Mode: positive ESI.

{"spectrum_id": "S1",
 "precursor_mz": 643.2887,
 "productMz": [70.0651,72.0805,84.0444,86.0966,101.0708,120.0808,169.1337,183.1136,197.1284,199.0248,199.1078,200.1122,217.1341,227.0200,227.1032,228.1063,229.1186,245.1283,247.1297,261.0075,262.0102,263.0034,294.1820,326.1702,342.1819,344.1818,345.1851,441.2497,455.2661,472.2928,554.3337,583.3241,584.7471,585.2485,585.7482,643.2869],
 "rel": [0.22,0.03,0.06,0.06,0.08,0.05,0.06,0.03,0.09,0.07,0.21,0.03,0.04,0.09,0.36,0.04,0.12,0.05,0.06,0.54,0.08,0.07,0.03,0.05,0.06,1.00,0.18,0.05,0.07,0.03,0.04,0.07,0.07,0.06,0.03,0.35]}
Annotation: By mass alone: 169.1337 C9H17N2O+, 101.0708 C4H9N2O+, 86.0966 C5H12N+, 84.0444 C4H6NO+, 70.0651 C4H8N+. Often a marker: 70.0651 (proline immonium); isomers are possible. Formula: undetermined. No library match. Retention time: 475 s.

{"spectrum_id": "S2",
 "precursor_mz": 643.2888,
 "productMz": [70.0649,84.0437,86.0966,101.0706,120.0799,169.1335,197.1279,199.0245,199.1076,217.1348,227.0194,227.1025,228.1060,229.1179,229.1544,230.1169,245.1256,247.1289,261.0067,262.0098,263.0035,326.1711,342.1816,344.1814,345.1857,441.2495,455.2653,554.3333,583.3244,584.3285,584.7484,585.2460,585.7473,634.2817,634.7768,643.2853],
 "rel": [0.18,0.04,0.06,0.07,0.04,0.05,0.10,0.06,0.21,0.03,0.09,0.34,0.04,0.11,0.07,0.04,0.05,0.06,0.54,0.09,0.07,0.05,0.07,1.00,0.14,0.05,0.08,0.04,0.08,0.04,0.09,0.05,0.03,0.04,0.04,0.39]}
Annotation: By mass alone: 101.0706 C4H9N2O+, 86.0966 C5H12N+, 70.0649 C4H8N+. Often a marker: 70.0649 (proline immonium); isomers are possible. Formula: undetermined. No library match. Retention time: 475 s.

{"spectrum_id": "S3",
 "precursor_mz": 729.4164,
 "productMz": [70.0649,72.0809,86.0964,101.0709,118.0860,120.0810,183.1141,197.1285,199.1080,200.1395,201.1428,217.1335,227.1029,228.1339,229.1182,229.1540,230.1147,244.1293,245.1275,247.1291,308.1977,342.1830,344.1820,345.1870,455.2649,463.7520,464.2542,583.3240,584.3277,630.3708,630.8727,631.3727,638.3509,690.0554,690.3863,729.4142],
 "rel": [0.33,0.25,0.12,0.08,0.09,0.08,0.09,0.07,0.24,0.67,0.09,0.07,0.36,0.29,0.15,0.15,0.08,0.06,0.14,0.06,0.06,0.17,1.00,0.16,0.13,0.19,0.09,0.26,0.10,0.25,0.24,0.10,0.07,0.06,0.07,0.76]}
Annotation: By mass alone: 120.0810 C8H10N+, 118.0860 C5H12NO2+, 101.0709 C4H9N2O+, 86.0964 C5H12N+, 72.0809 C4H10N+, 70.0649 C4H8N+. Often a marker: 70.0649 (proline immonium); isomers are possible. Formula: undetermined. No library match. Retention time: 471 s.

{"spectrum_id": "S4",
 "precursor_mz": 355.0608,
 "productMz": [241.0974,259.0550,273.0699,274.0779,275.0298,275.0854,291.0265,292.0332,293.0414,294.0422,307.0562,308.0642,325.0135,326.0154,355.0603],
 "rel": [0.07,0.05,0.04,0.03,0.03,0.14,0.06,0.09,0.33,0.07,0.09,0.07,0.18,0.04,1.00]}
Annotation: Likely formula C15H18N2O2S3 ([M+H]+, ion C15H19N2O2S3+). Retention time: 477 s.
Peak formulas, by exact mass: 273.0699: C14H13N2O2S+ (CH6S2 lost); 274.0779: C14H14N2O2S+•; 275.0298: C13H11N2OS2+ (C2H8OS lost); 275.0854: C14H15N2O2S+ (CH4S2 lost); 291.0265: C13H11N2O2S2+ (C2H8S lost); 292.0332: C13H12N2O2S2+•; 293.0414: C13H13N2O2S2+ (C2H6S lost); 307.0562: C14H15N2O2S2+ (CH4S lost); 308.0642: C14H16N2O2S2+•; 325.0135: C13H13N2O2S3+ (C2H6 lost); 355.0603: C15H19N2O2S3+ precursor

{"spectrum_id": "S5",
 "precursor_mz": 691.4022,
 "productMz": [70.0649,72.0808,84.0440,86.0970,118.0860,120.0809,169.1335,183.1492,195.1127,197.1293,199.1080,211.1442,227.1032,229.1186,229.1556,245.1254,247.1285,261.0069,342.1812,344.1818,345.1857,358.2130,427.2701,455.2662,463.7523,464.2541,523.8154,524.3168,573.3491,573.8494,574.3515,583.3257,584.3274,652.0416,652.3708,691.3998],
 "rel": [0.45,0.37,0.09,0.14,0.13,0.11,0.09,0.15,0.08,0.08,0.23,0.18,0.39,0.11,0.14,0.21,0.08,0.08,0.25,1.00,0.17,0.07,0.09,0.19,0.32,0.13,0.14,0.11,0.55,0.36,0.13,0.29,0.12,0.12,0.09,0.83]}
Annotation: By mass alone: 169.1335 C9H17N2O+, 120.0809 C8H10N+, 118.0860 C5H12NO2+, 86.0970 C5H12N+, 84.0440 C4H6NO+, 72.0808 C4H10N+, 70.0649 C4H8N+. Often a marker: 70.0649 (proline immonium); isomers are possible. Formula: undetermined. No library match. Retention time: 473 s.

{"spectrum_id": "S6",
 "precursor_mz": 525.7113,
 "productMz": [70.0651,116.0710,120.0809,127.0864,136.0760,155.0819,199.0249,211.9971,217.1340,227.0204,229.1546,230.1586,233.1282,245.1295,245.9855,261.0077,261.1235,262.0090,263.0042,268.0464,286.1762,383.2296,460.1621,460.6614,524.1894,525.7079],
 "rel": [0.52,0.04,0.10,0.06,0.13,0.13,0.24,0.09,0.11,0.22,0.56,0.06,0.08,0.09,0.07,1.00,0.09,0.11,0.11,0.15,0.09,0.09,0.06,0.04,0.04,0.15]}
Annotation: By mass alone: 155.0819 C7H11N2O2+, 136.0760 C8H10NO+, 127.0864 C6H11N2O+, 120.0809 C8H10N+, 70.0651 C4H8N+. Often a marker: 70.0651 (proline immonium); isomers are possible. Formula: undetermined. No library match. Retention time: 469 s.

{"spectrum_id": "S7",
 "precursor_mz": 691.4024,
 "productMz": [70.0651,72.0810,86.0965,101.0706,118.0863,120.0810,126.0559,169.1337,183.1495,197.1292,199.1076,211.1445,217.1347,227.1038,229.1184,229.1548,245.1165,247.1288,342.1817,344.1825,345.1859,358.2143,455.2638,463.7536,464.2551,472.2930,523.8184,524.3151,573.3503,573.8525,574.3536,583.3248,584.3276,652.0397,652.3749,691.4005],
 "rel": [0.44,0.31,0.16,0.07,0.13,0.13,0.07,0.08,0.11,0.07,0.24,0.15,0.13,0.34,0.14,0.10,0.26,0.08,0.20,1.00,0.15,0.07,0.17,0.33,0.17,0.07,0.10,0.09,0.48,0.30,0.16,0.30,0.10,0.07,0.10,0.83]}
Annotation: By mass alone: 169.1337 C9H17N2O+, 120.0810 C8H10N+, 118.0863 C5H12NO2+, 101.0706 C4H9N2O+, 86.0965 C5H12N+, 72.0810 C4H10N+, 70.0651 C4H8N+. Often a marker: 86.0965 (leucine or isoleucine immonium), 70.0651 (proline immonium); isomers are possible. Formula: undetermined. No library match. Retention time: 471 s.

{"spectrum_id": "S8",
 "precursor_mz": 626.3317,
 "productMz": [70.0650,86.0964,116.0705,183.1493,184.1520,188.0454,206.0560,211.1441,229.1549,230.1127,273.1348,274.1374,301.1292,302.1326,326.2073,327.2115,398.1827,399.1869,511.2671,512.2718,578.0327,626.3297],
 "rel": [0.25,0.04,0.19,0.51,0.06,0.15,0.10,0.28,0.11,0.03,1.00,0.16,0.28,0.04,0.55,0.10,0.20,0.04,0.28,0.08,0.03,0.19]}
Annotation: Likely formula C31H43N7O7 ([M+H]+, ion C31H44N7O7+). Retention time: 468 s.
Peak formulas, by exact mass: 70.0650: C4H8N+; 116.0705: C5H10NO2+; 188.0454: C9H6N3O2+; 206.0560: C9H8N3O3+; 211.1441: C11H19N2O2+; 229.1549: C11H21N2O3+; 273.1348: C14H17N4O2+; 301.1292: C15H17N4O3+; 398.1827: C20H24N5O4+; 626.3297: C31H44N7O7+ precursor

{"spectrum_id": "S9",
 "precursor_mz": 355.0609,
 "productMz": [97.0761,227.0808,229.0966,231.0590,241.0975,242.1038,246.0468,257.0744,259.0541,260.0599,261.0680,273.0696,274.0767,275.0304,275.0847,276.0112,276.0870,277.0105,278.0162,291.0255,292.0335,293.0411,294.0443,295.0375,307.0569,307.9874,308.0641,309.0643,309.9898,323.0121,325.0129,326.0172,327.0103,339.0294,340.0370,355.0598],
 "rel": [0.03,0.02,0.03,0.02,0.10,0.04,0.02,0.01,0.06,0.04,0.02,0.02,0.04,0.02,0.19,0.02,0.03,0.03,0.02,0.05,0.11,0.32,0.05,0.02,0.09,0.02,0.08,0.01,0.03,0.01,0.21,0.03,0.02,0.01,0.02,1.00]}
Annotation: Likely formula C15H18N2O2S3 ([M+H]+, ion C15H19N2O2S3+). Retention time: 480 s.
Peak formulas, by exact mass: 97.0761: C5H9N2+; 231.0590: C12H11N2OS+ (C3H8OS2 lost); 259.0541: C13H11N2O2S+ (C2H8S2 lost); 261.0680: C13H13N2O2S+ (C2H6S2 lost); 273.0696: C14H13N2O2S+ (CH6S2 lost); 274.0767: C14H14N2O2S+•; 275.0304: C13H11N2OS2+ (C2H8OS lost); 275.0847: C14H15N2O2S+ (CH4S2 lost); 277.0105: C12H9N2O2S2+ (C3H10S lost); 291.0255: C13H11N2O2S2+ (C2H8S lost); 292.0335: C13H12N2O2S2+•; 293.0411: C13H13N2O2S2+ (C2H6S lost); 307.0569: C14H15N2O2S2+ (CH4S lost); 308.0641: C14H16N2O2S2+•; 325.0129: C13H13N2O2S3+ (C2H6 lost); 339.0294: C14H15N2O2S3+ (CH4 lost); 355.0598: C15H19N2O2S3+ precursor

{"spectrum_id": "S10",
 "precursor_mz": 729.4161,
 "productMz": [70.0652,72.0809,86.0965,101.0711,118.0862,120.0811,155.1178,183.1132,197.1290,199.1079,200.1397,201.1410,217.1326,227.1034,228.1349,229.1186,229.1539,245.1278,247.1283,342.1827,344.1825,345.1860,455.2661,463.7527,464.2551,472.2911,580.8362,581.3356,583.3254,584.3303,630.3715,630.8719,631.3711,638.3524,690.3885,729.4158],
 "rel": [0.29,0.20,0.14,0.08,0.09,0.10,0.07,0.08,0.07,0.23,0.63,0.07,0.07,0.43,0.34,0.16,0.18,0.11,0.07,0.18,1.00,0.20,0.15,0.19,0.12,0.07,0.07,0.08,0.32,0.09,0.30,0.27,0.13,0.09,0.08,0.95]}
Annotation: By mass alone: 155.1178 C8H15N2O+, 120.0811 C8H10N+, 118.0862 C5H12NO2+, 101.0711 C4H9N2O+, 86.0965 C5H12N+, 72.0809 C4H10N+, 70.0652 C4H8N+. Often a marker: 70.0652 (proline immonium); isomers are possible. Formula: undetermined. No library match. Retention time: 470 s.

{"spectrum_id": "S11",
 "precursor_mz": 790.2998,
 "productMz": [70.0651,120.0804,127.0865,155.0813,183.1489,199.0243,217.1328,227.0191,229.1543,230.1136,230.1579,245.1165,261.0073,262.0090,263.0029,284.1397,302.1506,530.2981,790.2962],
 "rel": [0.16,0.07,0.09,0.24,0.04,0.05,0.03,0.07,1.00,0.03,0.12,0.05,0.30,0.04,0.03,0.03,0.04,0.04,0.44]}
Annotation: By mass alone: 155.0813 C7H11N2O2+, 127.0865 C6H11N2O+, 120.0804 C8H10N+, 70.0651 C4H8N+. Often a marker: 70.0651 (proline immonium); isomers are possible. Formula: undetermined. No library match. Retention time: 479 s.

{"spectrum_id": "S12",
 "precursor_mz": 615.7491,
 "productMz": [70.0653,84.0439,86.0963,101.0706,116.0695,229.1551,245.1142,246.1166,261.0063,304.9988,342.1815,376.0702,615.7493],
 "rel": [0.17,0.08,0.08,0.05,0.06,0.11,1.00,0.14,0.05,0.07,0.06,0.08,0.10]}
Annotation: By mass alone: 101.0706 C4H9N2O+, 86.0963 C5H12N+, 84.0439 C4H6NO+, 70.0653 C4H8N+. Often a marker: 70.0653 (proline immonium); isomers are possible. Formula: undetermined. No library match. Retention time: 471 s.

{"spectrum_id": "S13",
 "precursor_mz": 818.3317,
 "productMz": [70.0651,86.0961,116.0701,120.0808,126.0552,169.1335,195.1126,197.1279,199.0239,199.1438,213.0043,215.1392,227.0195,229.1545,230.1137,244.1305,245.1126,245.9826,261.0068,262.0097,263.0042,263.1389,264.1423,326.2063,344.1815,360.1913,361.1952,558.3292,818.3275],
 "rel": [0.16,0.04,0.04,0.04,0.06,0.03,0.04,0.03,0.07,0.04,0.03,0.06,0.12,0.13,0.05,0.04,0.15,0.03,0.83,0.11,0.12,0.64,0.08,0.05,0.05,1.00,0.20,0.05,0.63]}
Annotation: By mass alone: 126.0552 C6H8NO2+, 70.0651 C4H8N+. Often a marker: 70.0651 (proline immonium); isomers are possible. Formula: undetermined. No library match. Retention time: 475 s.

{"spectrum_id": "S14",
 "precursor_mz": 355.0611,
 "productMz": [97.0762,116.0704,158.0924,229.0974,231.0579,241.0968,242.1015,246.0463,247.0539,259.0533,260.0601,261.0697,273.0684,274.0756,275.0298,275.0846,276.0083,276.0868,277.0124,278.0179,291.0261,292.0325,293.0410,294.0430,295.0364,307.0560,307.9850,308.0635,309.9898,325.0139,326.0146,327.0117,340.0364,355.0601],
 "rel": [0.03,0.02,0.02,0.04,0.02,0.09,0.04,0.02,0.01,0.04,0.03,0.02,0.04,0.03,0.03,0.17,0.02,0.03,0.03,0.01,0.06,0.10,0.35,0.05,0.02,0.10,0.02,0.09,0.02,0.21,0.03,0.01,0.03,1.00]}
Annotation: Likely formula C15H18N2O2S3 ([M+H]+, ion C15H19N2O2S3+). Retention time: 478 s.
Peak formulas, by exact mass: 97.0762: C5H9N2+; 116.0704: C5H10NO2+; 231.0579: C12H11N2OS+ (C3H8OS2 lost); 259.0533: C13H11N2O2S+ (C2H8S2 lost); 261.0697: C13H13N2O2S+ (C2H6S2 lost); 273.0684: C14H13N2O2S+ (CH6S2 lost); 275.0298: C13H11N2OS2+ (C2H8OS lost); 275.0846: C14H15N2O2S+ (CH4S2 lost); 277.0124: C9H13N2O2S3+ (C6H6 lost); 291.0261: C13H11N2O2S2+ (C2H8S lost); 292.0325: C13H12N2O2S2+•; 293.0410: C13H13N2O2S2+ (C2H6S lost); 307.0560: C14H15N2O2S2+ (CH4S lost); 308.0635: C14H16N2O2S2+•; 325.0139: C13H13N2O2S3+ (C2H6 lost); 355.0601: C15H19N2O2S3+ precursor

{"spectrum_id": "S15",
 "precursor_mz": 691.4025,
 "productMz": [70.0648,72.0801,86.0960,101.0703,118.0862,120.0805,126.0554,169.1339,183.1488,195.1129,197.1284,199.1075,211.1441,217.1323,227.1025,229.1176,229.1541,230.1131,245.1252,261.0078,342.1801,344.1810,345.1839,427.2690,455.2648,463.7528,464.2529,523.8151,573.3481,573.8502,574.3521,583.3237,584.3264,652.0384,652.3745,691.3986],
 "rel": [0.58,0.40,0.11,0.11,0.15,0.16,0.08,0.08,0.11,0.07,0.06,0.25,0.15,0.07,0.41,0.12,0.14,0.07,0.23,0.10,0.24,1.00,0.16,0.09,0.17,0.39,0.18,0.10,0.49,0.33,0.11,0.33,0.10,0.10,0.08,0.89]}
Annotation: By mass alone: 169.1339 C9H17N2O+, 126.0554 C6H8NO2+, 120.0805 C8H10N+, 118.0862 C5H12NO2+, 101.0703 C4H9N2O+, 86.0960 C5H12N+, 72.0801 C4H10N+, 70.0648 C4H8N+. Often a marker: 120.0805 (phenylalanine immonium), 70.0648 (proline immonium); isomers are possible. Formula: undetermined. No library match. Retention time: 474 s.

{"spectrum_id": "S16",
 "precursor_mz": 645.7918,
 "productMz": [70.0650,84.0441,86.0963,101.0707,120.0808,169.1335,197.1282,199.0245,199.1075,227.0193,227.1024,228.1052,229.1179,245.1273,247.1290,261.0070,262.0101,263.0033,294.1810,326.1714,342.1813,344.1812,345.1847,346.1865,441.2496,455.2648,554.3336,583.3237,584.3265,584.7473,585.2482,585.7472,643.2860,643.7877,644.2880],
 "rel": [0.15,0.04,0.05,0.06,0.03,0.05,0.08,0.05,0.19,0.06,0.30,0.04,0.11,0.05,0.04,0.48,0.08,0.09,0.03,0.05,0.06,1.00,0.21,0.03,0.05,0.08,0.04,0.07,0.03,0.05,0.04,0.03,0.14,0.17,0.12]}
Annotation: By mass alone: 101.0707 C4H9N2O+, 86.0963 C5H12N+, 70.0650 C4H8N+. Often a marker: 70.0650 (proline immonium); isomers are possible. Formula: undetermined. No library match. Retention time: 479 s.

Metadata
Source: Burkholderia
Acquired on: impact
Strain: Burkholderia cenocepacia K56-2
Medium: LB
Extract: solid-phase extraction
Genotype: hmgA variant
Title: Burkholderia trimethoprim LB
Keywords: Burkholderia, Trimethoprim
